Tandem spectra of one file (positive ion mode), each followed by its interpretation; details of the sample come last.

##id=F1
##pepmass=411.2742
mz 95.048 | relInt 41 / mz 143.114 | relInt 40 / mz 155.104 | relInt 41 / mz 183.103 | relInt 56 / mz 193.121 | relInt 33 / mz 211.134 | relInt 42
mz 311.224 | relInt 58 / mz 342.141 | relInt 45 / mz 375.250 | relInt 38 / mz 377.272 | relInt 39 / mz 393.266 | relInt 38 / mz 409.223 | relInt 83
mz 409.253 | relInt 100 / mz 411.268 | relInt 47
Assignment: Tentative composition C23H39O6+. A better scan would help confirm this. Some main peaks are unassigned, so the spectrum may be mixed. tR 4.4 min.

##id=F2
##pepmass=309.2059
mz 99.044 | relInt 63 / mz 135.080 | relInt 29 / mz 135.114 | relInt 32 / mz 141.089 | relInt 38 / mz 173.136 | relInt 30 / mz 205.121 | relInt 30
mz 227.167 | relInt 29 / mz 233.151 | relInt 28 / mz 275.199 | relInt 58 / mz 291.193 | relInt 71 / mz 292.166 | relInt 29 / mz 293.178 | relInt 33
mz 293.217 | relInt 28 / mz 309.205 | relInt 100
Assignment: Tentative composition C18H29O4+. Some main peaks are unassigned, so the spectrum may be mixed. tR 4.4 min.

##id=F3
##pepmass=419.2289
mz 97.100 | relInt 18 | id C7H13+ / mz 107.087 | relInt 15 | id C8H11+ / mz 125.096 | relInt 25 | id C8H13O+ / mz 171.101 | relInt 19 | id C9H15O3+ / mz 213.112 | relInt 63 | id C11H17O4+ / mz 227.128 | relInt 55 | id C12H19O4+
mz 231.123 | relInt 69 | id C11H19O5+ / mz 245.139 | relInt 76 | id C12H21O5+ / mz 246.144 | relInt 16 / mz 353.211 | relInt 16 / mz 383.207 | relInt 31 | id C20H31O7+ loss of 2 H2O / mz 401.218 | relInt 100 | id C20H33O8+ loss of H2O
mz 402.221 | relInt 33 / mz 417.227 | relInt 32
Assignment: Tentative composition C20H35O9+. tR 4.4 min.

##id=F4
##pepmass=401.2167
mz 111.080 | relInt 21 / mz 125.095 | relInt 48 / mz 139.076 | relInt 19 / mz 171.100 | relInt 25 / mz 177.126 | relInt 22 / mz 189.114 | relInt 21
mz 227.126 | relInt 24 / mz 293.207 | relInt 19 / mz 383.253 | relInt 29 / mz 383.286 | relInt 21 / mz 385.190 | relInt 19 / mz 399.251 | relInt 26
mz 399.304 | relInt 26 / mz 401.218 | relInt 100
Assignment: Tentative composition C20H33O8+. tR 4.5 min.

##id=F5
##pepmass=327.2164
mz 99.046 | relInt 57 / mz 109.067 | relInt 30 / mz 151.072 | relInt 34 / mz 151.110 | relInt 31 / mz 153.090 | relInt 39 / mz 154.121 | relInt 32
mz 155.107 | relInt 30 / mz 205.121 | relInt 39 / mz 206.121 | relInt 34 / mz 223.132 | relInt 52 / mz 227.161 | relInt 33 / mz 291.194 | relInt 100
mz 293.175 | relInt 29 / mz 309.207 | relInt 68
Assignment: The ion is C18H31O5+. tR 4.5 min.

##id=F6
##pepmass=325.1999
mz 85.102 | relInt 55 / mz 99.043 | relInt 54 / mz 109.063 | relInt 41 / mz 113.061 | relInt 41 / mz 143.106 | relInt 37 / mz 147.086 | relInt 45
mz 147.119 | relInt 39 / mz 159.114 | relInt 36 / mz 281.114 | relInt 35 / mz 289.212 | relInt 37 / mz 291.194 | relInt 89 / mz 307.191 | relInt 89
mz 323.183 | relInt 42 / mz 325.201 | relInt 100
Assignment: Tentative composition C18H29O5+. A better scan would help confirm this. tR 4.6 min.

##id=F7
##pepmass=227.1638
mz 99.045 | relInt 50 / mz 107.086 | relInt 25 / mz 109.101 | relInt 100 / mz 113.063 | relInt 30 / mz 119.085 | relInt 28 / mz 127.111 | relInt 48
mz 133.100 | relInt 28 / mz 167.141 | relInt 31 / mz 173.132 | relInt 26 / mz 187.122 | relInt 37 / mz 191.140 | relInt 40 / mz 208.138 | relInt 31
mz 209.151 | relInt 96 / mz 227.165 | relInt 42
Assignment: The ion is C13H23O3+. tR 4.7 min.

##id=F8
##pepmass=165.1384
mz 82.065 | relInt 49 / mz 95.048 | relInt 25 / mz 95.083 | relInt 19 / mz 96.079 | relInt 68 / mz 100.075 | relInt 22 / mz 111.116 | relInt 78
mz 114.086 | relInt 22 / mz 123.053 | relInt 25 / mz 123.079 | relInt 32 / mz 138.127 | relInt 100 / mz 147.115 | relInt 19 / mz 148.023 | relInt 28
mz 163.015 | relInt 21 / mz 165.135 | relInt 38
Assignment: Tentative composition C10H17N2+. Some main peaks are unassigned, so the spectrum may be mixed. tR 4.7 min.

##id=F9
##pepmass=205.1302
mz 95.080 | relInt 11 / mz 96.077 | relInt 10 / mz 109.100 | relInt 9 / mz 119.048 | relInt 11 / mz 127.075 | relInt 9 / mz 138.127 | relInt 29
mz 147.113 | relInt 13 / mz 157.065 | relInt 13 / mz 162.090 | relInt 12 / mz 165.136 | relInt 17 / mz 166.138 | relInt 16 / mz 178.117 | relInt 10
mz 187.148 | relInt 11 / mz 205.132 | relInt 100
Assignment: Tentative composition C10H18N2NaO+. The call may need more than this one scan. tR 4.7 min.

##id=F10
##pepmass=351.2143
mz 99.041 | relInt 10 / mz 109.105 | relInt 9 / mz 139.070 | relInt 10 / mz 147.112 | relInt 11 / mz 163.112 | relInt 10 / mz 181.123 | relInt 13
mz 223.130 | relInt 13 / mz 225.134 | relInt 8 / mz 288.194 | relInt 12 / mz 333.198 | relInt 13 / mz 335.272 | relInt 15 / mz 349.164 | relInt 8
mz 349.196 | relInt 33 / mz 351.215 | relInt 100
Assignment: The ion is C18H32NaO5+. This ion alone may not settle the call. tR 4.8 min.

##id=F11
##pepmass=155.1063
mz 87.044 | relInt 11 | id C4H7O2+ loss of C5H8 / mz 94.077 | relInt 14 / mz 95.047 | relInt 11 / mz 95.086 | relInt 12 | id C7H11+ loss of C2H4O2 / mz 99.082 | relInt 13 / mz 109.101 | relInt 100 | id C8H13+ loss of CH2O2
mz 110.108 | relInt 15 / mz 113.062 | relInt 32 / mz 123.046 | relInt 18 / mz 127.106 | relInt 11 / mz 137.095 | relInt 27 | id C9H13O+ loss of H2O / mz 138.097 | relInt 14
mz 140.076 | relInt 14 / mz 155.108 | relInt 77 | id C9H15O2+ (precursor)
Assignment: Ion C9H15O2+, likely [M+H]+ of C9H14O2; structure open. tR 4.8 min.
Candidates for C9H14O2 [M+H]+, with the chance of each: 5-pentyl-3H-furan-2-one, CCCCCC1=CCC(=O)O1 (11%); 2-(3-methylcyclohexen-1-yl)acetic acid, CC1C=C(CC(=O)O)CCC1 (6%); 4-methyl-3-prop-2-enyloxan-2-one, C=CCC1C(=O)OCCC1C (4%); something else (79%)

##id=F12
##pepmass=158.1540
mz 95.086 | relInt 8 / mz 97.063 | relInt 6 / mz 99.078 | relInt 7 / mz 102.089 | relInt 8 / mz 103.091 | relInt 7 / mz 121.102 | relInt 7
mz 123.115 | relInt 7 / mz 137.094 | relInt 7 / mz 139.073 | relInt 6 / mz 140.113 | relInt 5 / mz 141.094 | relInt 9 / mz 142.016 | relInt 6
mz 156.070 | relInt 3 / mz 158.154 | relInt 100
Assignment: Tentative composition C9H20NO+. tR 4.8 min.

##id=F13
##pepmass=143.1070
mz 83.085 | relInt 3 | id C6H11+ loss of C2H4O2 / mz 84.958 | relInt 2 / mz 85.063 | relInt 4 / mz 91.038 | relInt 2 / mz 97.101 | relInt 9 | id C7H13+ loss of CH2O2 / mz 98.069 | relInt 2
mz 100.988 | relInt 2 / mz 107.084 | relInt 2 / mz 120.024 | relInt 2 / mz 125.056 | relInt 3 / mz 125.097 | relInt 15 | id C8H13O+ loss of H2O / mz 127.973 | relInt 3
mz 131.095 | relInt 3 / mz 143.106 | relInt 100 | id C8H15O2+ (precursor)
Assignment: Ion C8H15O2+, likely [M+H]+ of C8H14O2; structure open. tR 4.8 min.
Candidates for C8H14O2 [M+H]+, with the chance of each: CCCC1CCCC(=O)O1 (29%); gamma-Octanolactone, CCCCC1CCC(=O)O1 (9%); Cyclohexylacetic acid, O=C(O)CC1CCCCC1 (6%); something else (56%)

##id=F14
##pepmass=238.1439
mz 95.084 | relInt 5 / mz 105.035 | relInt 5 / mz 121.094 | relInt 5 / mz 127.079 | relInt 6 / mz 137.096 | relInt 8 | id C9H13O+ / mz 143.103 | relInt 4
mz 148.078 | relInt 4 / mz 163.112 | relInt 7 | id C11H15O+ loss of C2H5NO2 / mz 164.101 | relInt 5 / mz 178.122 | relInt 90 | id C11H16NO+ loss of C2H4O2 / mz 179.126 | relInt 14 / mz 185.128 | relInt 7
mz 209.093 | relInt 5 / mz 238.145 | relInt 100 | id C13H20NO3+ (precursor)
Assignment: Ion C13H20NO3+, likely [M+H]+ of C13H19NO3; structure open. tR 4.8 min.

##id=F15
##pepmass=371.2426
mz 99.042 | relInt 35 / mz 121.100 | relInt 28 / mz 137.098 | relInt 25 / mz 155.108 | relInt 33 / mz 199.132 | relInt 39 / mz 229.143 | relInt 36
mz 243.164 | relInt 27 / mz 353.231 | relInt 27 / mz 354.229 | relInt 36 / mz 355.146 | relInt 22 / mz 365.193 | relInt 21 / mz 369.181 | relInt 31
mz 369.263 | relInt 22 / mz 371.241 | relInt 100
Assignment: Tentative composition C20H35O6+. Some main peaks are unassigned, so the spectrum may be mixed. tR 4.9 min.

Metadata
Organism: Homo sapiens
Acquired on: maXis
Material: house floor surface swab
Title: Amazon urbanization skin and environmental samples
